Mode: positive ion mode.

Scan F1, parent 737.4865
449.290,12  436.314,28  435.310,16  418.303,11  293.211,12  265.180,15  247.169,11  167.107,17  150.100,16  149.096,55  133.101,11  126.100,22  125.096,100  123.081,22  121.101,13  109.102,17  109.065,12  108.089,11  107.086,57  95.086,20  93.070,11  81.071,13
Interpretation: Small ions: 149.096 C10H13O+, 133.101 C10H13+, 125.096 C8H13O+, 123.081 C8H11O+, 121.101 C9H13+, 109.102 C8H13+, 109.065 C7H9O+, 107.086 C8H11+, 95.086 C7H11+, 93.070 C7H9+. Tentative formulas, best first: C40H70N2O8P+ 0.29. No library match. Elutes at 12.8 min.

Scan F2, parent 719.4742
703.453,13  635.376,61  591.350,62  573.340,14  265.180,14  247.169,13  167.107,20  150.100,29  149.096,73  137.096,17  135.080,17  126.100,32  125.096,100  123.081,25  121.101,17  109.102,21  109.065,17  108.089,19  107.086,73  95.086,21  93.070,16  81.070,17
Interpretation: Small ions: 149.096 C10H13O+, 137.096 C9H13O+, 135.080 C9H11O+, 125.096 C8H13O+, 123.081 C8H11O+, 121.101 C9H13+, 109.102 C8H13+, 109.065 C7H9O+, 107.086 C8H11+, 95.086 C7H11+, 93.070 C7H9+, 81.070 C6H9+. Tentative formulas, best first: C41H67O10+ 0.15. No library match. Elutes at 12.9 min.

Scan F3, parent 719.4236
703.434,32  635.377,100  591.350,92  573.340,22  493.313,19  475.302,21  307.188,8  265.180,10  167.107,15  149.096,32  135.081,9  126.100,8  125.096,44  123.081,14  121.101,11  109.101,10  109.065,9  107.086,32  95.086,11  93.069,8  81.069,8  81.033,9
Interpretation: Small ions: 149.096 C10H13O+, 135.081 C9H11O+, 125.096 C8H13O+, 123.081 C8H11O+, 121.101 C9H13+, 109.101 C8H13+, 109.065 C7H9O+, 107.086 C8H11+, 95.086 C7H11+, 81.033 C5H5O+. No confident formula. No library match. Elutes at 12.9 min.

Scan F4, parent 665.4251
648.419,31  255.159,40[C14H23O4+]  238.152,59  237.148,100[C14H21O3+]  219.138,31[C14H19O2+]  191.143,31[C13H19O+]  177.127,28[C12H17O+]  167.107,31[C10H15O2+]  159.117,38[C12H15+]  139.075,35[C8H11O2+]  137.096,45[C9H13O+]  135.081,41[C9H11O+]  133.101,35[C10H13+]  125.096,71[C8H13O+]  123.081,52[C8H11O+]  121.101,32[C9H13+]  119.086,31[C9H11+]  111.081,69[C7H11O+]  107.086,52[C8H11+]  95.086,53[C7H11+]  93.070,34[C7H9+]  81.070,36[C6H9+]
Interpretation: Best ion formula, uncertain: C37H61O10+. Elutes at 12.9 min.

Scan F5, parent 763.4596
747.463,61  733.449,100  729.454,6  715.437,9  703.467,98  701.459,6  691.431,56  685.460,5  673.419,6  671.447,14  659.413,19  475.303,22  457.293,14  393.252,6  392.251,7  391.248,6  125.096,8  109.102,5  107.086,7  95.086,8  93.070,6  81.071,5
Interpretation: Best ion formula, uncertain: C40H68NaO12+. This ion alone may not settle the call. Elutes at 12.9 min.

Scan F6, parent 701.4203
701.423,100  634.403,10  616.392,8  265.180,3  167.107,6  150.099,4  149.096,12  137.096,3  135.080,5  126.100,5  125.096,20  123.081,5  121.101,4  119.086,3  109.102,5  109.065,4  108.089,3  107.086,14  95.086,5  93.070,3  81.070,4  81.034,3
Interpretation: Small ions: 149.096 C10H13O+, 137.096 C9H13O+, 135.080 C9H11O+, 125.096 C8H13O+, 123.081 C8H11O+, 121.101 C9H13+, 119.086 C9H11+, 109.102 C8H13+, 109.065 C7H9O+, 107.086 C8H11+, 95.086 C7H11+, 93.070 C7H9+, 81.070 C6H9+. Tentative formulas, best first: C47H57O5+ 0.34. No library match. Elutes at 12.9 min.

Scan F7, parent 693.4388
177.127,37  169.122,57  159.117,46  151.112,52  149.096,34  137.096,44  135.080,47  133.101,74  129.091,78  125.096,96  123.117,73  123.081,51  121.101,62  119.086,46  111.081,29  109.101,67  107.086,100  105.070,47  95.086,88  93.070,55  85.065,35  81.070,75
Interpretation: Small ions: 169.122 C10H17O2+, 159.117 C12H15+, 151.112 C10H15O+, 149.096 C10H13O+, 137.096 C9H13O+, 135.080 C9H11O+, 133.101 C10H13+, 129.091 C7H13O2+, 125.096 C8H13O+, 123.117 C9H15+, 123.081 C8H11O+, 121.101 C9H13+, 119.086 C9H11+, 111.081 C7H11O+, 109.101 C8H13+, 107.086 C8H11+, 105.070 C8H9+, 95.086 C7H11+, 93.070 C7H9+, 85.065 C5H9O+, 81.070 C6H9+. No confident formula. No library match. Elutes at 12.9 min.

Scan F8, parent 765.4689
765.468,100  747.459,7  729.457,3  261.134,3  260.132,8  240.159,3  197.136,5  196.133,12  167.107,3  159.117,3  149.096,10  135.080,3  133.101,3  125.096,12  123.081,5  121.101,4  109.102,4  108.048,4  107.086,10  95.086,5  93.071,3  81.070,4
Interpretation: Mass differences fit H2O to 747.459. Small ions: 167.107 C10H15O2+, 159.117 C12H15+, 149.096 C10H13O+, 135.080 C9H11O+, 133.101 C10H13+, 125.096 C8H13O+, 123.081 C8H11O+, 121.101 C9H13+, 109.102 C8H13+, 107.086 C8H11+, 95.086 C7H11+, 81.070 C6H9+. No confident formula. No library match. Elutes at 13.0 min.

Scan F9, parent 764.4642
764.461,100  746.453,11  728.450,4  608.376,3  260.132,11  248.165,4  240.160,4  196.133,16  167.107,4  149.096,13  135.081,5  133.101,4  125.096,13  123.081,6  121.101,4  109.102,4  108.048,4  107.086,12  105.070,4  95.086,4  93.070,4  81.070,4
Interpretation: Small ions: 167.107 C10H15O2+, 149.096 C10H13O+, 135.081 C9H11O+, 133.101 C10H13+, 125.096 C8H13O+, 123.081 C8H11O+, 121.101 C9H13+, 109.102 C8H13+, 107.086 C8H11+, 105.070 C8H9+, 95.086 C7H11+, 93.070 C7H9+, 81.070 C6H9+. No confident formula. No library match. Elutes at 13.1 min.

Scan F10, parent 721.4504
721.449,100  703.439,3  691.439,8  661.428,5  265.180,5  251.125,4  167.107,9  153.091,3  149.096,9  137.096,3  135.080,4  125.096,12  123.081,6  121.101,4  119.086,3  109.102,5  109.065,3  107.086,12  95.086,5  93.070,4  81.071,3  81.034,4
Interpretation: Small ions: 153.091 C9H13O2+, 149.096 C10H13O+, 137.096 C9H13O+, 135.080 C9H11O+, 125.096 C8H13O+, 123.081 C8H11O+, 121.101 C9H13+, 119.086 C9H11+, 109.102 C8H13+, 109.065 C7H9O+, 107.086 C8H11+, 95.086 C7H11+, 93.070 C7H9+. No confident formula. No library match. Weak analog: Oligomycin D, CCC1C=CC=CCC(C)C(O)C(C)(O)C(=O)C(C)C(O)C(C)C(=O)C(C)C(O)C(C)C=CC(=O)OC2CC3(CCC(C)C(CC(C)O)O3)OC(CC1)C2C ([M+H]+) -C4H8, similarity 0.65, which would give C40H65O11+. Elutes at 13.1 min.

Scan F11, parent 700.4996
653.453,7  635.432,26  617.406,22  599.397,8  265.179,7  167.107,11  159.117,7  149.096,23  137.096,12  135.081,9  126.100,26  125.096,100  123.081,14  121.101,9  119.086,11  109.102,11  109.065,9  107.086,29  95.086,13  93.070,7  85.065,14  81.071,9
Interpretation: Small ions: 159.117 C12H15+, 149.096 C10H13O+, 137.096 C9H13O+, 135.081 C9H11O+, 125.096 C8H13O+, 123.081 C8H11O+, 121.101 C9H13+, 119.086 C9H11+, 109.102 C8H13+, 109.065 C7H9O+, 107.086 C8H11+, 95.086 C7H11+, 93.070 C7H9+, 85.065 C5H9O+. Tentative formulas, best first: C38H70NO10+ 0.49. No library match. Elutes at 13.1 min.

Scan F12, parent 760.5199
694.460,25  676.450,63  658.440,27  265.180,16[C16H25O3+]  247.169,13[C16H23O2+]  167.107,41[C10H15O2+]  153.091,14[C9H13O2+]  150.099,24  149.096,71[C10H13O+]  135.080,17[C9H11O+]  126.100,23  125.096,100[C8H13O+]  123.081,32[C8H11O+]  121.101,21[C9H13+]  109.102,18[C8H13+]  109.065,16[C7H9O+]  108.089,18  107.086,73[C8H11+]  99.081,16[C6H11O+]  95.086,24[C7H11+]  93.070,16[C7H9+]  81.070,17[C6H9+]
Interpretation: Best ion formula, uncertain: C40H74NO12+. Elutes at 13.2 min.

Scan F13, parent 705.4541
461.326,12[C28H45O5+]  265.180,18[C16H25O3+]  247.169,11[C16H23O2+]  185.117,67[C10H17O3+]  167.107,38[C10H15O2+]  159.117,10[C12H15+]  153.091,43[C9H13O2+]  149.096,51[C10H13O+]  137.096,10[C9H13O+]  135.080,23[C9H11O+]  133.101,12[C10H13+]  125.096,83[C8H13O+]  123.081,34[C8H11O+]  121.101,15[C9H13+]  119.086,11[C9H11+]  109.102,21[C8H13+]  109.065,15[C7H9O+]  107.086,100[C8H11+]  105.070,11[C8H9+]  95.086,21[C7H11+]  93.070,16[C7H9+]  81.070,16[C6H9+]
Interpretation: Best ion formula, uncertain: C40H65O10+. Elutes at 13.2 min.

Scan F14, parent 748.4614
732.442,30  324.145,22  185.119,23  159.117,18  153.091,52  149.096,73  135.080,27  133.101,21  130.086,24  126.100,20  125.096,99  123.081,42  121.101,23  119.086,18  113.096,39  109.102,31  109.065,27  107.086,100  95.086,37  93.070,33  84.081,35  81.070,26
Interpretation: Small ions: 159.117 C12H15+, 149.096 C10H13O+, 135.080 C9H11O+, 133.101 C10H13+, 130.086 C6H12NO2+, 125.096 C8H13O+, 123.081 C8H11O+, 121.101 C9H13+, 119.086 C9H11+, 113.096 C7H13O+, 109.102 C8H13+, 109.065 C7H9O+, 107.086 C8H11+, 95.086 C7H11+, 93.070 C7H9+, 81.070 C6H9+. Tentative formulas, best first: C41H66NO11+ 0.08. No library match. Elutes at 13.2 min.

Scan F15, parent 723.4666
673.430,26  281.175,23[C16H25O4+]  183.102,100[C10H15O3+]  167.107,21[C10H15O2+]  165.091,31[C10H13O2+]  159.117,25[C12H15+]  153.091,27[C9H13O2+]  149.096,64[C10H13O+]  137.096,36[C9H13O+]  135.080,33[C9H11O+]  133.101,21[C10H13+]  125.096,72[C8H13O+]  123.081,60[C8H11O+]  121.101,54[C9H13+]  119.086,33[C9H11+]  109.102,46[C8H13+]  109.065,20[C7H9O+]  107.086,80[C8H11+]  105.070,23[C8H9+]  95.086,46[C7H11+]  93.070,32[C7H9+]  81.070,29[C6H9+]
Interpretation: Best ion formula, uncertain: C40H67O11+. Elutes at 13.2 min.

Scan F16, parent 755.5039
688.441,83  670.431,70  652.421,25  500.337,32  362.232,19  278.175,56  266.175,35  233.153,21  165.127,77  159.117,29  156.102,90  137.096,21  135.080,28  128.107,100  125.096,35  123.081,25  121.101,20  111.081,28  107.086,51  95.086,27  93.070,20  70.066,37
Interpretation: Small ions: 165.127 C11H17O+, 159.117 C12H15+, 156.102 C8H14NO2+, 137.096 C9H13O+, 135.080 C9H11O+, 128.107 C7H14NO+, 125.096 C8H13O+, 123.081 C8H11O+, 121.101 C9H13+, 111.081 C7H11O+, 107.086 C8H11+, 95.086 C7H11+, 93.070 C7H9+. No confident formula. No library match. Elutes at 13.2 min.

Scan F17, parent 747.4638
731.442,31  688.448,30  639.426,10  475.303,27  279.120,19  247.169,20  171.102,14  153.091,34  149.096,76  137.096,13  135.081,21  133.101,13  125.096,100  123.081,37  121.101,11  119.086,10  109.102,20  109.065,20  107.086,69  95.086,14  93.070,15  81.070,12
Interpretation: Small ions: 171.102 C9H15O3+, 149.096 C10H13O+, 137.096 C9H13O+, 135.081 C9H11O+, 133.101 C10H13+, 125.096 C8H13O+, 123.081 C8H11O+, 121.101 C9H13+, 119.086 C9H11+, 109.102 C8H13+, 109.065 C7H9O+, 107.086 C8H11+, 95.086 C7H11+, 93.070 C7H9+, 81.070 C6H9+. Tentative formulas, best first: C37H67N2O13+ 0.21; C40H68NaO11+ 0.16. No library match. Elutes at 13.3 min.

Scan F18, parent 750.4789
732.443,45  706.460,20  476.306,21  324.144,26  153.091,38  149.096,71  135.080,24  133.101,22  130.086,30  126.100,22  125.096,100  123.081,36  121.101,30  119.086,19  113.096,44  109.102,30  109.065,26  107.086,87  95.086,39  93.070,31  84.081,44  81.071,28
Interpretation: Tentative formulas, best first: C41H68NO11+ 0.71. The first would be C41H67NO11 as [M+H]+. If C41H68NO11+: assigned ions: 324.144 C16H22NO6+, 153.091 C9H13O2+, 149.096 C10H13O+, 135.080 C9H11O+, 133.101 C10H13+, 130.086 C6H12NO2+, 125.096 C8H13O+, 123.081 C8H11O+, 121.101 C9H13+, 119.086 C9H11+, 113.096 C7H13O+, 109.102 C8H13+, 109.065 C7H9O+, 107.086 C8H11+, 95.086 C7H11+, 93.070 C7H9+, 84.081 C5H10N+, 81.071 C6H9+. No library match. Elutes at 13.3 min.

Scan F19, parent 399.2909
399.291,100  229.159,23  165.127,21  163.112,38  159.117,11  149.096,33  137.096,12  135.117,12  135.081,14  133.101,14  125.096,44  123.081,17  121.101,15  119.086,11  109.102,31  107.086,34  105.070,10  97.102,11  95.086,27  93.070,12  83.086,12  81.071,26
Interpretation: Small ions: 165.127 C11H17O+, 163.112 C11H15O+, 159.117 C12H15+, 149.096 C10H13O+, 137.096 C9H13O+, 135.117 C10H15+, 135.081 C9H11O+, 133.101 C10H13+, 125.096 C8H13O+, 123.081 C8H11O+, 121.101 C9H13+, 119.086 C9H11+, 109.102 C8H13+, 107.086 C8H11+, 105.070 C8H9+, 97.102 C7H13+, 95.086 C7H11+, 93.070 C7H9+. No confident formula. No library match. Elutes at 13.3 min.

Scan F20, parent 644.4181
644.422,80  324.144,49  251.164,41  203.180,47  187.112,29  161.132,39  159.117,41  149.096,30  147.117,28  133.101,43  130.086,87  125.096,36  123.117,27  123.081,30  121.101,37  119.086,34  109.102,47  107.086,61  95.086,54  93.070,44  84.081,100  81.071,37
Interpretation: Small ions: 161.132 C12H17+, 159.117 C12H15+, 149.096 C10H13O+, 147.117 C11H15+, 133.101 C10H13+, 130.086 C6H12NO2+, 125.096 C8H13O+, 123.117 C9H15+, 123.081 C8H11O+, 121.101 C9H13+, 119.086 C9H11+, 109.102 C8H13+, 107.086 C8H11+, 95.086 C7H11+, 93.070 C7H9+, 84.081 C5H10N+. Possible markers: 84.081 (lysine or pipecolate immonium). No confident formula. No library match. Elutes at 13.3 min.

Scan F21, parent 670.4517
605.404,32  587.393,35  419.316,100[C26H43O4+]  167.107,27[C10H15O2+]  165.128,27[C11H17O+]  153.091,20[C9H13O2+]  149.096,61[C10H13O+]  137.097,20[C9H13O+]  135.081,30[C9H11O+]  133.101,26[C10H13+]  127.112,51[C8H15O+]  125.096,82[C8H13O+]  123.081,37[C8H11O+]  121.101,18[C9H13+]  109.102,97[C8H13+]  109.065,26[C7H9O+]  107.086,73[C8H11+]  95.086,27[C7H11+]  93.070,18[C7H9+]  89.060,21  81.071,18[C6H9+]  81.034,35[C5H5O+]
Interpretation: Best ion formula, uncertain: C36H64NO10+. Elutes at 13.3 min.

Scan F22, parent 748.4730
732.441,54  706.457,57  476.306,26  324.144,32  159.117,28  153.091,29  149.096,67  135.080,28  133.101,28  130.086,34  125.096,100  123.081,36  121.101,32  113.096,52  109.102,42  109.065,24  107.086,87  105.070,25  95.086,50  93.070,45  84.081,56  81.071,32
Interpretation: Small ions: 159.117 C12H15+, 149.096 C10H13O+, 135.080 C9H11O+, 133.101 C10H13+, 130.086 C6H12NO2+, 125.096 C8H13O+, 123.081 C8H11O+, 121.101 C9H13+, 113.096 C7H13O+, 109.102 C8H13+, 109.065 C7H9O+, 107.086 C8H11+, 105.070 C8H9+, 95.086 C7H11+, 93.070 C7H9+, 84.081 C5H10N+. Possible markers: 84.081 (lysine or pipecolate immonium). No confident formula. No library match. Elutes at 13.3 min.

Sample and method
Organism or sample type: Streptomyces sp. 11-1-2
Instrument: Q Exactive
Sample metadata: time: 14 days; genotype: wild type; medium: yeast extract-malt extract-starch agar; material: agar culture ethyl acetate extract; strain: 11-1-2
Study: Metabolomics of plant pathogen Streptomyces sp. 11-1-2
Accession: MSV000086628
